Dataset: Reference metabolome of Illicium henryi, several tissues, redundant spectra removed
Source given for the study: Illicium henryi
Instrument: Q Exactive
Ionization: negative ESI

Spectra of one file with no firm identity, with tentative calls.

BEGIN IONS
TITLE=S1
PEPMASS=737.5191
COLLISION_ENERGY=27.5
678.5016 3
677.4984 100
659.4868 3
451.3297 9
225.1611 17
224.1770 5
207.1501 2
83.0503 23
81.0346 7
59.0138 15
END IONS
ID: Neutral losses: C2H4O2 to 677.4984. By mass alone: 83.0503 C5H7O-, 81.0346 C5H5O-, 59.0138 C2H3O2-. No confident formula. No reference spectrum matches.

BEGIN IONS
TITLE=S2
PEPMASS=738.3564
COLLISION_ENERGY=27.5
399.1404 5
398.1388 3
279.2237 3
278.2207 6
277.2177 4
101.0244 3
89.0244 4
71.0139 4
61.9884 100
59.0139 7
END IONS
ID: By mass alone: 59.0139 C2H3O2-. No confident formula. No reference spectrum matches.

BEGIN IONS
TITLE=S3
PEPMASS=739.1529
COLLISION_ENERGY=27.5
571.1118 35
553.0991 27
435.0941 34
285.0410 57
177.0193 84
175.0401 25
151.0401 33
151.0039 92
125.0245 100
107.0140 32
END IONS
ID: Candidate ion formulas, none certain: C35H31O18- (93% of fragment height); C23H35N2O25- (96% of fragment height). Top candidate: [M-H]- of C35H32O18. If C35H31O18-: fragment formulas: 571.1118 C27H23O14-, 553.0991 C27H21O13-, 435.0941 C20H19O11-, 285.0410 C15H9O6-, 177.0193 C9H5O4-, 175.0401 C10H7O3-, 151.0401 C8H7O3-, 125.0245 C6H5O3-. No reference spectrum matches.
